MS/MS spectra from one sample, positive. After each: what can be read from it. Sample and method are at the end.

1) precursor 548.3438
ions = [(79.0548, 12, "C6H7+"), (81.0706, 13, "C6H9+"), (91.0547, 12, "C7H7+"), (93.0706, 22, "C7H9+"), (95.0861, 15, "C7H11+"), (105.0703, 20, "C8H9+"), (107.0860, 18, "C8H11+"), (109.1017, 7, "C8H13+"), (119.0859, 26, "C9H11+"), (121.1015, 21, "C9H13+"), (131.0859, 11, "C10H11+"), (133.1013, 32, "C10H13+"), (135.1172, 25, "C10H15+"), (145.1015, 16, "C11H13+"), (147.1169, 37, "C11H15+"), (149.1328, 17, "C11H17+"), (157.1010, 9, "C12H13+"), (159.1167, 19, "C12H15+"), (161.1326, 32, "C12H17+"), (171.1173, 11, "C13H15+"), (173.1324, 10, "C13H17+"), (175.1485, 15, "C13H19+"), (185.1327, 15, "C14H17+"), (199.1478, 9, "C15H19+"), (231.2108, 11, "C17H27+"), (241.1953, 37, "C18H25+"), (259.2058, 100, "C18H27O+"), (351.2532, 80, "C21H35O4+")]
ID: Tentatively the lipid MGMG 18:3;O (C27H46O10, [M+NH4]+). (p = 0.53). RT 284 s.

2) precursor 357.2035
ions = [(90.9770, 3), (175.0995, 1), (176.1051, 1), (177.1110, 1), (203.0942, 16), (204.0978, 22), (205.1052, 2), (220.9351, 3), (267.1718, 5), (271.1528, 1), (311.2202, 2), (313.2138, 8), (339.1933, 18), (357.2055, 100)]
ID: Ion formula probably C20H30NaO4+. This scan alone may not settle the call. RT 286 s.

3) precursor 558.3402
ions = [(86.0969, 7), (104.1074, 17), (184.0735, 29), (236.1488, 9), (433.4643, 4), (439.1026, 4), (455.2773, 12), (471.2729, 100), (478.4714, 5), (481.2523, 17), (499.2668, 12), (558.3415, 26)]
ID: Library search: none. Candidate ion formulas, none certain: C30H49NNaO7+ (score 0.26, explains 59%). Precursor loses C3H9N to 499.2668. By mass alone: 104.1074 C5H14NO+, 86.0969 C5H12N+. Often a marker: 104.1074 (choline); isomers are possible. RT 287 s.

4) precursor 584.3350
ions = [(86.0971, 15, "C5H12N+"), (104.1075, 35, "C5H14NO+"), (125.0001, 5, "C2H6O4P+"), (184.0735, 100, "C5H15NO4P+"), (236.1495, 11, "C10H22NO5+"), (497.2853, 9), (525.2643, 6, "C27H42O8P+ (loss of C3H9N)"), (566.3232, 6, "C30H49NO7P+ (loss of H2O)"), (566.4055, 15)]
ID: Tentatively the lipid LPC 22:6;O (C30H50NO8P, [M+H]+). (p = 0.56). RT 287 s.

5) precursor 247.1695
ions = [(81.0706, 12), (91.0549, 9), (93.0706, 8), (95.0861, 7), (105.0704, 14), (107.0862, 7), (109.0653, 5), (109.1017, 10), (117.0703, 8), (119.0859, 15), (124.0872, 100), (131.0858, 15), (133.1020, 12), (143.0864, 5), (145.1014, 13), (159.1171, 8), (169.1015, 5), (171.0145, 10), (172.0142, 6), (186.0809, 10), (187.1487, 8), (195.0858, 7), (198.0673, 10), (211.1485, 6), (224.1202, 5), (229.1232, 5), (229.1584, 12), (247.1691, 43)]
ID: Composition C16H23O2+; not identified further. RT 287 s.

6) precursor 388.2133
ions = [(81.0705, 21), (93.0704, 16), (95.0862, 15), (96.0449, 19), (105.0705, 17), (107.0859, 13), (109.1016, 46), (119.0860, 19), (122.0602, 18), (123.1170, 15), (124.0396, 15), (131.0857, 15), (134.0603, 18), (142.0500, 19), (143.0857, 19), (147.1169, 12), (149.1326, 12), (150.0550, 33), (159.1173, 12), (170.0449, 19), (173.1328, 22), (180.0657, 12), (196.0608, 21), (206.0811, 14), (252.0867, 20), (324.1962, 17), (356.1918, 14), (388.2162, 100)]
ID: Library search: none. Candidate ion formulas, none certain: C22H30NO5+ (score 0.73, explains 100%). Under C22H30NO5+: fragment formulas: 324.1962 C21H26NO2+, 252.0867 C12H14NO5+, 206.0811 C11H12NO3+, 196.0608 C9H10NO4+, 180.0657 C9H10NO3+, 173.1328 C13H17+, 170.0449 C7H8NO4+, 159.1173 C12H15+, 150.0550 C8H8NO2+, 149.1326 C11H17+, 147.1169 C11H15+, 143.0857 C11H11+, 142.0500 C6H8NO3+, 134.0603 C8H8NO+, 131.0857 C10H11+, 124.0396 C6H6NO2+, 123.1170 C9H15+, 122.0602 C7H8NO+, 119.0860 C9H11+, 109.1016 C8H13+, 107.0859 C8H11+, 105.0705 C8H9+, 96.0449 C5H6NO+, 95.0862 C7H11+, 93.0704 C7H9+, 81.0705 C6H9+. RT 288 s.

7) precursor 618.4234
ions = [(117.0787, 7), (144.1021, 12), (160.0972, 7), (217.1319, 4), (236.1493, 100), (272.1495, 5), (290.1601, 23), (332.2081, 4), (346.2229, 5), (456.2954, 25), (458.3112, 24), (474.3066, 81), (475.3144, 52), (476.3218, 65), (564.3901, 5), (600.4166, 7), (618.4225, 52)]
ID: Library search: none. Candidate ion formulas, none certain: C32H60NO10+ (score 0.36, explains 97%). By mass alone: 160.0972 C7H14NO3+. RT 288 s.

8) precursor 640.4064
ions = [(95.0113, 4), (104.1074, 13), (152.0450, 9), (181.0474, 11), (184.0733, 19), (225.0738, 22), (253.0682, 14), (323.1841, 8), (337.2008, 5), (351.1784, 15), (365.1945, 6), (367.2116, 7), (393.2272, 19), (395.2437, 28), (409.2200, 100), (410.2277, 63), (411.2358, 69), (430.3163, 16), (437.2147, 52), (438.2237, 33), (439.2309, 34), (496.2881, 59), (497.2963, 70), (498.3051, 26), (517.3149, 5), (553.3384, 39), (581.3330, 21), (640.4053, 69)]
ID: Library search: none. No formula scored well. Precursor loses C3H9N to 581.3330. By mass alone: 104.1074 C5H14NO+. RT 288 s.

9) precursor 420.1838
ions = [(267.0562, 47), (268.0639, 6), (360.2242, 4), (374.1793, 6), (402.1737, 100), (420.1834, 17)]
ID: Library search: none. Candidate ion formulas, none certain: C22H30NO5S+ (score 0.84, explains 83%). The first would be C22H29NO5S as [M+H]+. Under C22H30NO5S+: fragments: 402.1737 C22H28NO4S+, 374.1793 C21H28NO3S+, 268.0639 C12H14NO4S+. Precursor loses H2O to 402.1737. RT 289 s.

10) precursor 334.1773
ions = [(79.0550, 8, "C6H7+"), (81.0707, 6, "C6H9+"), (97.0654, 10, "C6H9O+"), (115.0758, 8, "C6H11O2+"), (125.0600, 25, "C7H9O2+"), (131.0856, 4, "C10H11+"), (143.0705, 100, "C8H10NNa+•"), (161.0810, 34), (199.1484, 5, "C15H19+"), (245.1536, 6, "C16H21O2+ (loss of C4H4NNa)"), (263.1632, 5), (316.2278, 12), (334.1776, 21, "precursor")]
ID: Likely formula C20H25NO2 ([M+Na]+, ion C20H25NNaO2+). Another ion of the same compound would help confirm this. (p = 0.87). RT 289 s.

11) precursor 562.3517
ions = [(86.0971, 17, "C5H12N+"), (104.1075, 55, "C5H14NO+"), (125.0002, 6, "C2H6O4P+"), (144.1023, 5, "C7H14NO2+"), (184.0735, 100, "C5H15NO4P+"), (236.1492, 34, "C10H22NO5+"), (526.3502, 13), (544.3563, 32)]
ID: Likely the lipid PC 20:2 (C28H52NO8P, [M+H]+). (p = 0.79). RT 290 s.

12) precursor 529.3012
ions = [(79.0551, 6, "C6H7+"), (81.0708, 6, "C6H9+"), (95.0864, 5, "C7H11+"), (97.0654, 92, "C6H9O+"), (105.0701, 10, "C8H9+"), (107.0502, 6, "C7H7O+"), (107.0862, 4, "C8H11+"), (109.1019, 4, "C8H13+"), (119.0862, 6, "C9H11+"), (131.0865, 5, "C10H11+"), (133.1012, 10, "C10H13+"), (145.1017, 5, "C11H13+"), (147.1171, 8, "C11H15+"), (149.0960, 14, "C10H13O+"), (159.1177, 6, "C12H15+"), (163.1119, 9, "C11H15O+"), (165.0918, 5, "C10H13O2+"), (179.1430, 9, "C12H19O+"), (247.2068, 8, "C17H27O+"), (257.1900, 8, "C18H25O+"), (275.2007, 87, "C18H27O2+"), (293.2126, 5, "C18H29O3+"), (349.2376, 100, "C21H33O4+")]
ID: Ion formula probably C27H45O10+. (p = 0.59). RT 291 s.

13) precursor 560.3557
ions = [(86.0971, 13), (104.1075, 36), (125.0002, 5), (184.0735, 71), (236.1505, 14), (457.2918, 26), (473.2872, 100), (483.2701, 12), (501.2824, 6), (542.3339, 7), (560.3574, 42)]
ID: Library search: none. Candidate ion formulas, none certain: C30H51NNaO7+ (score 0.50, explains 74%). By mass alone: 104.1075 C5H14NO+, 86.0971 C5H12N+. Often a marker: 104.1075 (choline); isomers are possible. RT 292 s.

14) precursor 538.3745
ions = [(79.1118, 4), (144.1021, 14, "C7H14NO2+"), (193.8926, 4), (236.1492, 100, "C10H22NO5+"), (308.1239, 4), (451.3070, 5, "C26H43O6+ (loss of C4H9NO)"), (502.3522, 23, "C30H48NO5+ (loss of 2 H2O)"), (520.3638, 85, "C30H50NO6+ (loss of H2O)"), (538.3696, 9, "precursor")]
ID: Ion formula probably C30H52NO7+. RT 292 s.

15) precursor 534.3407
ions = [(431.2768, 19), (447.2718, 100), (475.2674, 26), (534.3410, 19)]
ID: Ion formula probably C30H48NO7+. This scan alone may not settle the call. RT 293 s.

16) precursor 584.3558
ions = [(481.2926, 18, "C28H42NaO5+"), (497.2876, 100, "C28H42NaO6+ (loss of C4H9NO)"), (507.2720, 18), (525.2798, 13), (584.3555, 25, "precursor")]
ID: Ion formula probably C32H51NNaO7+. RT 297 s.

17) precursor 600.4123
ions = [(144.1019, 6, "C7H14NO2+"), (177.1280, 4, "C12H17O+"), (236.1494, 91, "C10H22NO5+"), (329.2474, 12, "C22H33O2+"), (418.2809, 17, "C21H40NO7+"), (477.3254, 4), (505.3164, 4, "C29H45O7+ (loss of C3H13NO2)"), (523.3277, 4, "C29H47O8+ (loss of C3H11NO)"), (546.3794, 16, "C32H52NO6+ (loss of 3 H2O)"), (564.3022, 5), (564.3899, 100, "C32H54NO7+ (loss of 2 H2O)"), (582.4018, 21, "C32H56NO8+ (loss of H2O)"), (600.4180, 17, "precursor")]
ID: Ion formula probably C32H58NO9+. (p = 0.76). RT 297 s.

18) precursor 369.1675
ions = [(79.0550, 7, "C6H7+"), (81.0705, 15, "C6H9+"), (83.0858, 3, "C6H11+"), (91.0548, 6, "C7H7+"), (93.0704, 20, "C7H9+"), (95.0496, 3, "C6H7O+"), (95.0860, 12, "C7H11+"), (97.0649, 2, "C6H9O+"), (99.0811, 10, "C6H11O+"), (105.0703, 6, "C8H9+"), (107.0494, 3, "C7H7O+"), (107.0860, 10, "C8H11+"), (119.0856, 6, "C9H11+"), (121.1013, 14, "C9H13+"), (131.0854, 3, "C10H11+"), (133.1013, 5, "C10H13+"), (135.1168, 19, "C10H15+"), (145.1007, 3, "C11H13+"), (149.1330, 6, "C11H17+"), (151.1118, 6, "C10H15O+"), (159.1167, 3, "C12H15+"), (161.1328, 7, "C12H17+"), (179.1431, 59, "C12H19O+"), (235.1693, 3, "C15H23O2+"), (277.2163, 22), (351.1577, 3, "C20H24NaO4+ (loss of H2O)"), (351.2532, 22), (369.1664, 100, "precursor")]
ID: Ion formula probably C20H26NaO5+. (p = 0.77). RT 299 s.

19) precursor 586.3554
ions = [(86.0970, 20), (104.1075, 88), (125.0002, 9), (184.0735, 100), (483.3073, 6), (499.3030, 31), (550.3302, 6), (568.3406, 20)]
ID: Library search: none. No formula scored well. By mass alone: 104.1075 C5H14NO+, 86.0970 C5H12N+. Often a marker: 104.1075 (choline); isomers are possible. RT 300 s.

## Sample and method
Species: Stachytarpheta cayennensis
Instrument: Q Exactive
Run details: extract: methanol-water (4:1); material: plant; latitude and longitude as deposited: 21.64 N, 158.07 W; method: C18 reverse phase, positive mode, Q Exactive
Project: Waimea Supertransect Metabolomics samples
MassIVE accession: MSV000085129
